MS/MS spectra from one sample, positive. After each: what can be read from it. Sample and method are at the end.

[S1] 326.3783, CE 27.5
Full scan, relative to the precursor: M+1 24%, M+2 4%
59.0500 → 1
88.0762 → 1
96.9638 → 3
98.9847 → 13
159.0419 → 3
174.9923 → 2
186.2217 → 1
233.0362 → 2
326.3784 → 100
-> Best ion formula, uncertain: C22H48N+. Observed at 16.1 min.

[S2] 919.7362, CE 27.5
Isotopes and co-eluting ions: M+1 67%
67.0550 → 2 (C5H7+)
69.0707 → 2 (C5H9+)
71.0550 → 1
81.0706 → 4 (C6H9+)
83.0862 → 2 (C6H11+)
95.0861 → 4 (C7H11+)
97.1017 → 1 (C7H13+)
109.1016 → 3 (C8H13+)
121.1015 → 2
123.1172 → 1
135.1170 → 2
149.1327 → 1
317.2090 → 2 (C18H30NaO3+)
319.2246 → 28 (C18H32NaO3+)
321.2403 → 7 (C18H34NaO3+)
601.5187 → 2 (C37H70NaO4+)
615.4968 → 2 (C37H68NaO5+)
617.5137 → 1 (C37H70NaO5+)
623.5008 → 2
637.4807 → 22 (C39H66NaO5+)
639.4965 → 23 (C39H68NaO5+)
919.7368 → 100 (precursor)
-> Best ion formula, uncertain: C57H100NaO7+. Observed at 16.2 min.

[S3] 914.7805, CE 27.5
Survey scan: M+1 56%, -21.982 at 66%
67.0550 → 46 (C5H7+)
69.0706 → 29 (C5H9+)
71.0863 → 30 (C5H11+)
81.0706 → 86 (C6H9+)
83.0862 → 35 (C6H11+)
95.0861 → 83 (C7H11+)
97.1017 → 28 (C7H13+)
99.0810 → 39 (C6H11O+)
107.0860 → 22 (C8H11+)
109.1016 → 49 (C8H13+)
121.1016 → 39
123.1172 → 32
135.1171 → 36
147.1170 → 46 (C11H15+)
149.1327 → 23
163.1483 → 26 (C12H19+)
165.1276 → 29 (C11H17O+)
279.2322 → 46 (C18H31O2+)
599.5043 → 28 (C39H67O4+)
601.5199 → 97 (C39H69O4+)
615.4990 → 67 (C39H67O5+)
617.5146 → 100 (C39H69O5+)
-> Best ion formula, uncertain: C57H104NO7+. Observed at 16.2 min.

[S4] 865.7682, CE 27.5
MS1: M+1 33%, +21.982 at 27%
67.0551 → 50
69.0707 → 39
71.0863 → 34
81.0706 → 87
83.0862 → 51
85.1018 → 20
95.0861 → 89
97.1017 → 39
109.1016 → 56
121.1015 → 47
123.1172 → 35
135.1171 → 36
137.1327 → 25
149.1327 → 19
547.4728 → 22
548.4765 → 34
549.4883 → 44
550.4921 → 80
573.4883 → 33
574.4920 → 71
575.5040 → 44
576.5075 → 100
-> Composition C53H102NO7+; not identified further. Class: Glycerolipids. What was isolated is the M+1 isotope of that ion. Estimated probability 0.95. Observed at 16.2 min.

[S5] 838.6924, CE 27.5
67.0550 → 68 (C5H7+)
69.0707 → 55 (C5H9+)
71.0863 → 35 (C5H11+)
81.0706 → 93 (C6H9+)
83.0862 → 63 (C6H11+)
85.1018 → 24 (C6H13+)
91.0548 → 23 (C7H7+)
93.0704 → 29 (C7H9+)
95.0861 → 100 (C7H11+)
97.1017 → 46 (C7H13+)
107.0860 → 30 (C8H11+)
109.1016 → 69 (C8H13+)
111.1173 → 27 (C8H15+)
121.1015 → 65
123.1172 → 40
135.1170 → 53
519.4417 → 27 (C33H59O4+)
521.4573 → 42 (C33H61O4+)
523.4725 → 43 (C33H63O4+)
547.4727 → 70 (C35H63O4+)
549.4886 → 89 (C35H65O4+)
575.5038 → 24 (C37H67O4+)
-> Likely formula C53H88O6 ([M+NH4]+, ion C53H92NO6+). A better scan would help confirm this. Estimated probability 0.77. The spectrum may be mixed. Observed at 16.1 min.

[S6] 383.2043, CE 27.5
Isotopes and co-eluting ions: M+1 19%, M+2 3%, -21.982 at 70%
57.0707 → 1
71.0862 → 1 (C5H11+)
81.0704 → 1 (C6H9+)
95.0860 → 1 (C7H11+)
96.9642 → 3
120.9874 → 1
155.1433 → 1
207.0632 → 1 (C9H12NaO4+)
211.0583 → 1
225.0738 → 1
253.0685 → 1
267.1205 → 6 (C12H20NaO5+)
271.0784 → 1
281.1365 → 5 (C13H22NaO5+)
327.1416 → 18 (C14H24NaO7+ (loss of C4H8))
383.2044 → 100 (precursor)
-> [M+Na]+ of C18H32O7, probably Tributyl citrate, CCCCOC(=O)CC(O)(CC(=O)OCCCC)C(=O)OCCCC. Estimated probability 0.89. Observed at 16.1 min.
Candidates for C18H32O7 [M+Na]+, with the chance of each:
- Tributyl citrate, CCCCOC(=O)CC(O)(CC(=O)OCCCC)C(=O)OCCCC (0.89)
- tris(2-methylpropyl) 2-hydroxypropane-1,2,3-tricarboxylate, CC(C)COC(=O)CC(O)(CC(=O)OCC(C)C)C(=O)OCC(C)C (0.06)
- something else (0.05)

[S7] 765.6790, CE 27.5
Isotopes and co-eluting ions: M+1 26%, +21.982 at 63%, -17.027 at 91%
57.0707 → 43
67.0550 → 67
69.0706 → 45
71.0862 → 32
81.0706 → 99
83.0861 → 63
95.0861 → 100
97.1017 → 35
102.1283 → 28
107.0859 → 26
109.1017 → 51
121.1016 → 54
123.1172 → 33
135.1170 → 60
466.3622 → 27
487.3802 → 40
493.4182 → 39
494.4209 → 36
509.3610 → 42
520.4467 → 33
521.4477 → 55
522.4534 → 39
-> By mass alone: 109.1017 C8H13+, 107.0859 C8H11+, 102.1283 C6H16N+, 97.1017 C7H13+, 95.0861 C7H11+, 83.0861 C6H11+, 81.0706 C6H9+, 71.0862 C5H11+, 69.0706 C5H9+, 67.0550 C5H7+, 57.0707 C4H9+. Observed at 16.1 min.

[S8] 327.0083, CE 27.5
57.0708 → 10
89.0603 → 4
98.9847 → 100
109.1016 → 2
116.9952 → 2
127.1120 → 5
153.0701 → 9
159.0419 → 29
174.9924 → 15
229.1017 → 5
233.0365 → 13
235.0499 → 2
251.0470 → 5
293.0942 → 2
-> Best ion formula, uncertain: C9H19Cl3O4P+. The spectrum may be mixed. Observed at 16.1 min.

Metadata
Sample origin: Homo sapiens
MS platform: Thermo Q Exactive Orbitrap
Preparation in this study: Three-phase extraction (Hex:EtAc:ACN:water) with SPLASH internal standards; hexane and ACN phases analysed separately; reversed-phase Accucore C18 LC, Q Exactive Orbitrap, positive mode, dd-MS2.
Run details: clinical group: healthy; extract: hexane phase (neutral lipids); material: adipose tissue; extraction phase: HEX; chromatography: Reversed phase; Thermo Accucore C18 (150 x 2.1mm,2.6um)
Data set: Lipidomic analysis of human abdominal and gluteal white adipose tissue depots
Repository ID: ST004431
